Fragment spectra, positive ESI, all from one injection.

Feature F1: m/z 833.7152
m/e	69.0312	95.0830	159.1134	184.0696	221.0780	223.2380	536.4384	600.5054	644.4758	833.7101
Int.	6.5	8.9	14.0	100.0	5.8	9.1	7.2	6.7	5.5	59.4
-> Tentative composition C47H98N2O7P+. Retention time: 7.1 min.

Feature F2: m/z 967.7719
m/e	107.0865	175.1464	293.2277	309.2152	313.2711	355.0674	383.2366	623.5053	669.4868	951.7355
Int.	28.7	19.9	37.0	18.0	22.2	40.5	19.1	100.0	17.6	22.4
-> Tentative composition C63H100NO6+. What was isolated is the M+1 isotope of that ion. Retention time: 7.7 min.

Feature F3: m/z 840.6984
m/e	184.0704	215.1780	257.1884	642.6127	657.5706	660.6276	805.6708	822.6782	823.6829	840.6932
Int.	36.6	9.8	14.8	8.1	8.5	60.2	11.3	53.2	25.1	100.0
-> Losses from the precursor: H2O to 822.6782, C6H12O6 to 660.6276. No formula scored well. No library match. Retention time: 7.1 min.

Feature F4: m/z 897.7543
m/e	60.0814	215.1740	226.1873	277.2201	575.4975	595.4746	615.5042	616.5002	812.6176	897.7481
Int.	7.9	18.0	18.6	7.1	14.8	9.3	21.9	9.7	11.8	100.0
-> By mass alone: 60.0814 C3H10N+. No formula scored well. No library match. Retention time: 7.4 min.

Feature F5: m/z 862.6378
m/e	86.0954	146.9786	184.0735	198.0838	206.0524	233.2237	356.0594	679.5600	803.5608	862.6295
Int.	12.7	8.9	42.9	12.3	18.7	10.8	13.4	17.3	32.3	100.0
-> A weak lead: PC 42:6, C50H88NO8P, [M+H]+. Retention time: 6.9 min.
Assigned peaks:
- m/z 862.6295 C50H89NO8P+ precursor
- m/z 803.5608 C47H80O8P+ loss of C3H9N
- m/z 184.0735 C5H15NO4P+
- m/z 86.0954 C5H12N+

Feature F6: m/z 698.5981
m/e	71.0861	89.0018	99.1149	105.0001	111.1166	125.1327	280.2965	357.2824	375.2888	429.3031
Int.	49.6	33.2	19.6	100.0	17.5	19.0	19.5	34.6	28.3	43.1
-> Tentative composition C41H80NO7+. A better scan would help confirm this. Much of the strong signal is not assigned to this ion. Retention time: 8.5 min.

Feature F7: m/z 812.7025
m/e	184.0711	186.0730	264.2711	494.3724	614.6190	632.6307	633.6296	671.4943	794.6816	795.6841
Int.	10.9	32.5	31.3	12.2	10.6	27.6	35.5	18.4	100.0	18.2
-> Likely formula C48H93NO8 ([M+H]+, ion C48H94NO8+). Likely class: Sphingolipids. A better scan would help confirm this. Retention time: 7.3 min.
Assigned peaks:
- m/z 794.6816 C48H92NO7+ loss of H2O
- m/z 633.6296 C46H81+
- m/z 632.6307 C42H82NO2+
- m/z 614.6190 C42H80NO+

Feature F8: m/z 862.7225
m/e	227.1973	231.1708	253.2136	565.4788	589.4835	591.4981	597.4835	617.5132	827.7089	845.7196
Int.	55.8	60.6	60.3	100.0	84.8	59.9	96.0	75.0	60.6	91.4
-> No formula scored well. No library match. Retention time: 7.3 min.

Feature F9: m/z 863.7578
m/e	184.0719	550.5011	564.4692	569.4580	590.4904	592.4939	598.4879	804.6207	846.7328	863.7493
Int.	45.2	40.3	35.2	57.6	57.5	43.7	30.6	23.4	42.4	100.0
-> No formula scored well. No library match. Retention time: 7.4 min.

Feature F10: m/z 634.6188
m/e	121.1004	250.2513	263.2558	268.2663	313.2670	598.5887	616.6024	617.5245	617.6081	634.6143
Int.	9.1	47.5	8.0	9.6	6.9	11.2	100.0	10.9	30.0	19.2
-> Likely formula C41H79NO3 ([M+H]+, ion C41H80NO3+). Retention time: 7.1 min.
Assigned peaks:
- m/z 634.6143 C41H80NO3+ precursor
- m/z 616.6024 C41H78NO2+ loss of H2O
- m/z 598.5887 C41H76NO+ loss of 2 H2O
- m/z 250.2513 C17H32N+
- m/z 121.1004 C9H13+

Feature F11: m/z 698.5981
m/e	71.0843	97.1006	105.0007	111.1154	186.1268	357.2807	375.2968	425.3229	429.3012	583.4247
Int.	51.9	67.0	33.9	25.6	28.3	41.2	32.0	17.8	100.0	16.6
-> By mass alone: 97.1006 C7H13+. No formula scored well. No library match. Retention time: 10.8 min.

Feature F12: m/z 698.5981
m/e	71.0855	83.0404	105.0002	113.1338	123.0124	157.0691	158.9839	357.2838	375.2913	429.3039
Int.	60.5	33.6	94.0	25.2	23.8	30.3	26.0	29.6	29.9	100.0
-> By mass alone: 71.0855 C5H11+. No formula scored well. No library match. Retention time: 12.1 min.

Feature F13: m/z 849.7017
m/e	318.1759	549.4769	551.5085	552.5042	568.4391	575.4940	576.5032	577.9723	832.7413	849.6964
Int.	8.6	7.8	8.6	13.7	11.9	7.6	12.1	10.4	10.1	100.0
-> Tentative composition C55H93O6+. A better scan would help confirm this. Retention time: 7.7 min.

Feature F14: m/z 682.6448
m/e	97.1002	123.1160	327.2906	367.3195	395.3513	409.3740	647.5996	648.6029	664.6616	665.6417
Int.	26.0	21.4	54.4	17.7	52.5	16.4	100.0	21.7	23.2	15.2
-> Losses from the precursor: H2O + NH3 to 647.5996. By mass alone: 123.1160 C9H15+, 97.1002 C7H13+. No formula scored well. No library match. Retention time: 7.4 min.

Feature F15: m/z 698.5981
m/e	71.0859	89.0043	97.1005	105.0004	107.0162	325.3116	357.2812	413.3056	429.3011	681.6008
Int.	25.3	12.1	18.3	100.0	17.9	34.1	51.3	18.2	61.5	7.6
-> By mass alone: 97.1005 C7H13+, 71.0859 C5H11+. No formula scored well. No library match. Retention time: 9.7 min.

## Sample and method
Mass spectrometer: 6560 Q-TOF LC/MS
Study design: Untargeted LC-HRMS lipidomics platform applied to zebrafish liver tissue.
Run type: pooled QC
Title: Lipidomics of zebrafish liver tissues
